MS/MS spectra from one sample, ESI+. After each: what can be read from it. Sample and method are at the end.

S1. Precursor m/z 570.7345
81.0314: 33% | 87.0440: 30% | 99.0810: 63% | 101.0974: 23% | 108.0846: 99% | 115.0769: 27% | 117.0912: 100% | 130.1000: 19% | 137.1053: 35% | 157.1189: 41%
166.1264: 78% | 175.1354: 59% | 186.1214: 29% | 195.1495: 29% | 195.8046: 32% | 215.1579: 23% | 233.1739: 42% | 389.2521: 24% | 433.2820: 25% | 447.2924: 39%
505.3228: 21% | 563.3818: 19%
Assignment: Low-mass fragments fit 117.0912 C6H13O2+, 99.0810 C6H11O+, 87.0440 C4H7O2+. Retention time: 515 s.

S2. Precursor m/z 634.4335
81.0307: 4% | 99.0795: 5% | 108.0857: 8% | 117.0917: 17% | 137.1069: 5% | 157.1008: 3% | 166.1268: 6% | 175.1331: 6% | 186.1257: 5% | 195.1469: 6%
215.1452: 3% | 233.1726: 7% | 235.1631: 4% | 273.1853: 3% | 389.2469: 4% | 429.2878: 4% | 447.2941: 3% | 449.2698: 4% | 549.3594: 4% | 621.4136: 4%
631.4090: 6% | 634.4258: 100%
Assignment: Low-mass fragments fit 157.1008 C12H13+, 137.1069 C8H13N2+. Retention time: 516 s.

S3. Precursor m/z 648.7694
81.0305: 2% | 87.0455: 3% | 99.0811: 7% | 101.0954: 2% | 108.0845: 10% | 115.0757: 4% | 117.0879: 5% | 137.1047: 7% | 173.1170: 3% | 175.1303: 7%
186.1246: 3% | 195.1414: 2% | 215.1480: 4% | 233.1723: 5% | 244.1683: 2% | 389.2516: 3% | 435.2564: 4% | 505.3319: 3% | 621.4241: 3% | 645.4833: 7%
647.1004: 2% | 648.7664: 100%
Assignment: Low-mass fragments fit 173.1170 C9H17O3+, 115.0757 C6H11O2+. Retention time: 517 s.

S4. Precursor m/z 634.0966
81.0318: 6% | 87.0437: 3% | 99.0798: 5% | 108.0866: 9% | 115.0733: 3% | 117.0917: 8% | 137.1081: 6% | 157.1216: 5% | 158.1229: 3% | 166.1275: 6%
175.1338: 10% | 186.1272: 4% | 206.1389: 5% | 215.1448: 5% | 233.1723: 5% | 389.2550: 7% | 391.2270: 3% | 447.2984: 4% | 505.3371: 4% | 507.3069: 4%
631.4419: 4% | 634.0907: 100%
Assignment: Low-mass fragments fit 87.0437 C4H7O2+. Retention time: 517 s.

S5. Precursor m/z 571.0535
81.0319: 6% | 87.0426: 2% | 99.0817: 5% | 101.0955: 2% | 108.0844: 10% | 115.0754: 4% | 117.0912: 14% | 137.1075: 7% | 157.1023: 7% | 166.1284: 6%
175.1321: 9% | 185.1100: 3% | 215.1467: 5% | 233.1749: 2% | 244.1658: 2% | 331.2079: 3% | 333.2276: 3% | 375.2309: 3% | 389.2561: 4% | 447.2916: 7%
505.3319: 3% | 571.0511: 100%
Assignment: Low-mass fragments fit 137.1075 C8H13N2+, 117.0912 C6H13O2+, 115.0754 C6H11O2+. Retention time: 518 s.

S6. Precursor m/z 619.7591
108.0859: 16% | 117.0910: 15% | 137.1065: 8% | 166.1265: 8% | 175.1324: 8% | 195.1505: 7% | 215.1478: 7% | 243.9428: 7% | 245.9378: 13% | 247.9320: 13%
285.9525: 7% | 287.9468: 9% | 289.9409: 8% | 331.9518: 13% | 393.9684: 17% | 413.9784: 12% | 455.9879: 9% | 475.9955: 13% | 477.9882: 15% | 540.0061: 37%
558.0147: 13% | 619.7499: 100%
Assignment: Low-mass fragments fit 137.1065 C8H13N2+, 117.0910 C6H13O2+. Retention time: 518 s.

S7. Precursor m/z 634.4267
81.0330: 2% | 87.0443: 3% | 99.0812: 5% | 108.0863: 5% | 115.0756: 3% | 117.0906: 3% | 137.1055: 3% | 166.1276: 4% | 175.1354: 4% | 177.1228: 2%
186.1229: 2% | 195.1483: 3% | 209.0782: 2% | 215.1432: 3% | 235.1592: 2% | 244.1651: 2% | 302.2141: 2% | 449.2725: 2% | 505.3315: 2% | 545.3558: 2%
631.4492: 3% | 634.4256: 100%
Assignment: Low-mass fragments fit 117.0906 C6H13O2+, 115.0756 C6H11O2+, 87.0443 C4H7O2+. Retention time: 518 s.

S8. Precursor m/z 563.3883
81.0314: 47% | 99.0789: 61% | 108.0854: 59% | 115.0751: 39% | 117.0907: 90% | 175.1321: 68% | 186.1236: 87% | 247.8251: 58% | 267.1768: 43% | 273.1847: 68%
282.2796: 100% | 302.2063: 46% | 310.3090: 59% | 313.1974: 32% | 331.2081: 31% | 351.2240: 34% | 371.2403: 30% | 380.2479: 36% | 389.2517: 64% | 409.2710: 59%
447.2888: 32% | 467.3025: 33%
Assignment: Low-mass fragments fit 117.0907 C6H13O2+, 115.0751 C6H11O2+. Retention time: 519 s.

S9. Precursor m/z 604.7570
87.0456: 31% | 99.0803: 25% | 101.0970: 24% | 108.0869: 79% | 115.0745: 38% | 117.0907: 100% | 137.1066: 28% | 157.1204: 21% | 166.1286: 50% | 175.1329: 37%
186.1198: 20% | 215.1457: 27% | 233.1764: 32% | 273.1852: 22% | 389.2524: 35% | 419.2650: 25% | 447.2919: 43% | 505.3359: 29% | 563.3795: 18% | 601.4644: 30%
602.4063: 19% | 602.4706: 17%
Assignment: Low-mass fragments fit 137.1066 C8H13N2+, 117.0907 C6H13O2+, 99.0803 C6H11O+. Retention time: 519 s.

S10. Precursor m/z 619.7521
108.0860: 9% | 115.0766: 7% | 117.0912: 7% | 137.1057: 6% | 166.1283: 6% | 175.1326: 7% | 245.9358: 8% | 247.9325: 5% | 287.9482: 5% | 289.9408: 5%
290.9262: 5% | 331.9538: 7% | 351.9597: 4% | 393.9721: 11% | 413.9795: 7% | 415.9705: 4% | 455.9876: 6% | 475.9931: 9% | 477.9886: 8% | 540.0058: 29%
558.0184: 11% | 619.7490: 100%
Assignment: Reads as inorganic or metal-containing ion. A better scan would help confirm this. Retention time: 520 s.

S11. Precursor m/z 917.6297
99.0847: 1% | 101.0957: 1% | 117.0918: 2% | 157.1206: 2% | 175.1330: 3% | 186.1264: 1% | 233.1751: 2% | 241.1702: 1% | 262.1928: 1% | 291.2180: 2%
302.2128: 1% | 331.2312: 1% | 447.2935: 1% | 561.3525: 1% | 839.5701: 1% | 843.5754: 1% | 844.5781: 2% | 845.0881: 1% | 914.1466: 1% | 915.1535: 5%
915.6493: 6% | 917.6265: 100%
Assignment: Low-mass fragments fit 101.0957 C6H13O+. Retention time: 520 s.

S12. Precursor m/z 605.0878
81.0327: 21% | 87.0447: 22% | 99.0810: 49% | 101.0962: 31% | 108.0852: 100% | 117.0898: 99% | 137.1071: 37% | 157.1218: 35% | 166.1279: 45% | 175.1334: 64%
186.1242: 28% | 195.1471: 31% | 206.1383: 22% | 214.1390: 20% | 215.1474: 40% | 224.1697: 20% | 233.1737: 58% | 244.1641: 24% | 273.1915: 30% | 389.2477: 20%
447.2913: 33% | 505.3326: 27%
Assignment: Low-mass fragments fit 137.1071 C8H13N2+, 101.0962 C6H13O+, 99.0810 C6H11O+. Retention time: 521 s.

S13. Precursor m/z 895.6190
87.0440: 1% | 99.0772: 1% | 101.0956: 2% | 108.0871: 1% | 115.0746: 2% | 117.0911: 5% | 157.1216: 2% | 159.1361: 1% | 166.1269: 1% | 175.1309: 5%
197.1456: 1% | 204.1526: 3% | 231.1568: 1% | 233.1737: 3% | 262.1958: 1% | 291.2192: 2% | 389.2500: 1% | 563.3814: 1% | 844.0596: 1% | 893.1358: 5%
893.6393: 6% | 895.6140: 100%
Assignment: Low-mass fragments fit 117.0911 C6H13O2+, 87.0440 C4H7O2+. Retention time: 522 s.

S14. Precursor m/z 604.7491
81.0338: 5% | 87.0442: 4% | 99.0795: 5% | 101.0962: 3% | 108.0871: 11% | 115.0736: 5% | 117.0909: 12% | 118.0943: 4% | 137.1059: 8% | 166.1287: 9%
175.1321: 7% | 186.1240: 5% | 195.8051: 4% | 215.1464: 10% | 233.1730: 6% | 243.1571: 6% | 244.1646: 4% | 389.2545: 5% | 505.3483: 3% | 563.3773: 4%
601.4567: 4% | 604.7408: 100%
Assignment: Low-mass fragments fit 117.0909 C6H13O2+, 101.0962 C6H13O+, 87.0442 C4H7O2+, 81.0338 C5H5O+. Retention time: 522 s.

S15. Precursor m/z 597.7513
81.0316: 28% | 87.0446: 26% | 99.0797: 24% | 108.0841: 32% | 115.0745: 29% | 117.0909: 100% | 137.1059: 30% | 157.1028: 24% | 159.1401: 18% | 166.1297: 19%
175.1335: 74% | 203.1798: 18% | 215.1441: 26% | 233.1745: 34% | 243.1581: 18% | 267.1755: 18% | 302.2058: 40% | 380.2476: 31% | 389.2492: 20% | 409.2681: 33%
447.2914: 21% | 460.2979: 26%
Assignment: Low-mass fragments fit 117.0909 C6H13O2+, 87.0446 C4H7O2+. Retention time: 522 s.

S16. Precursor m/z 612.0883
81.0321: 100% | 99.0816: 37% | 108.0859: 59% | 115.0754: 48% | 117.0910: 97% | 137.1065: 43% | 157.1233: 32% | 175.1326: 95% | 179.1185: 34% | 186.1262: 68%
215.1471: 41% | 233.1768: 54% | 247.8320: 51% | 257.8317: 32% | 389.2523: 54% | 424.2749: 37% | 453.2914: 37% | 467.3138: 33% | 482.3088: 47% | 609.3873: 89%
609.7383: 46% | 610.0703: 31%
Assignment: Low-mass fragments fit 137.1065 C8H13N2+, 117.0910 C6H13O2+, 115.0754 C6H11O2+. Retention time: 522 s.

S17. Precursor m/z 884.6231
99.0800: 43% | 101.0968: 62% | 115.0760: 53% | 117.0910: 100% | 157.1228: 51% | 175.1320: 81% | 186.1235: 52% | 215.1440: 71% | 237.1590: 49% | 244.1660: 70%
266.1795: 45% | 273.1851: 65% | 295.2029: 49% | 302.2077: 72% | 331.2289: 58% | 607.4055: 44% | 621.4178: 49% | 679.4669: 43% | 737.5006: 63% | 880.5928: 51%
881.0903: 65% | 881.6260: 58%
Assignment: Low-mass fragments fit 157.1228 C9H17O2+, 117.0910 C6H13O2+. Retention time: 523 s.

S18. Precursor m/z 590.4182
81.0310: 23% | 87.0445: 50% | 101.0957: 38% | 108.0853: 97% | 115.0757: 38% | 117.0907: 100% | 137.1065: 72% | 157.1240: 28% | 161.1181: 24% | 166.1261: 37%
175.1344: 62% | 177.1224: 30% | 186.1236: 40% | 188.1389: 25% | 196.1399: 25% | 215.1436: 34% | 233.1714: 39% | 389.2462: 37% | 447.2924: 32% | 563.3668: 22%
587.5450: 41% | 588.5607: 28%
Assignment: Low-mass fragments fit 137.1065 C8H13N2+, 117.0907 C6H13O2+, 115.0757 C6H11O2+, 101.0957 C6H13O+, 87.0445 C4H7O2+. Retention time: 524 s.

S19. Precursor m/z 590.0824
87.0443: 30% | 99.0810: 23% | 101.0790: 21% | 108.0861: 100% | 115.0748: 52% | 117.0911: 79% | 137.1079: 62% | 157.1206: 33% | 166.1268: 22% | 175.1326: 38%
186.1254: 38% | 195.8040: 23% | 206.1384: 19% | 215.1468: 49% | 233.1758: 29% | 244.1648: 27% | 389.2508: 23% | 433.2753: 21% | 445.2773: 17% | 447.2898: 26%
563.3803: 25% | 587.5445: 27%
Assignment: Low-mass fragments fit 117.0911 C6H13O2+, 99.0810 C6H11O+, 87.0443 C4H7O2+. Retention time: 524 s.

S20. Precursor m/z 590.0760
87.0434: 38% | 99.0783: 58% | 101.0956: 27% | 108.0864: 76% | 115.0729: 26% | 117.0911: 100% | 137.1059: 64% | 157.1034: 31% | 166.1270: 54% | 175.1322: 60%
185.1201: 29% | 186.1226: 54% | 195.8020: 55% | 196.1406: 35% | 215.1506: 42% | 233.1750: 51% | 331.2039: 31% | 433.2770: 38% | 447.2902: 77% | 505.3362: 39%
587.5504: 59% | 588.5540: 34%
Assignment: Low-mass fragments fit 117.0911 C6H13O2+, 87.0434 C4H7O2+. Retention time: 525 s.

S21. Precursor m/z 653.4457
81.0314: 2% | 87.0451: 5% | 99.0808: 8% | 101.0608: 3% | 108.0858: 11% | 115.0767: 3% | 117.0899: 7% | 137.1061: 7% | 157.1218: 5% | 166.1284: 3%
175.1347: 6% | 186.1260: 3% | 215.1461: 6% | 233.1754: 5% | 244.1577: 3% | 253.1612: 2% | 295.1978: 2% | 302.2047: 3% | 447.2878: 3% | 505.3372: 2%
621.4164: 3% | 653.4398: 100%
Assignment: Neutral losses: CH4O to 621.4164. Low-mass fragments fit 157.1218 C9H17O2+, 99.0808 C6H11O+. Retention time: 526 s.

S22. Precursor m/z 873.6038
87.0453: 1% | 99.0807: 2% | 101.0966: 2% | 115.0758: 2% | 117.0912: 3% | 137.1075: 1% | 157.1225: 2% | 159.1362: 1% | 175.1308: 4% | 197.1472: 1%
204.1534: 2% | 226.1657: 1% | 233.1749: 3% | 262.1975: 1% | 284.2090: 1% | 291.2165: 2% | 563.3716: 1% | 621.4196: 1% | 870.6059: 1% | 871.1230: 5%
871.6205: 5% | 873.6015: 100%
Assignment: Low-mass fragments fit 157.1225 C9H17O2+, 137.1075 C8H13N2+, 117.0912 C6H13O2+, 115.0758 C6H11O2+, 101.0966 C6H13O+, 99.0807 C6H11O+. Retention time: 526 s.
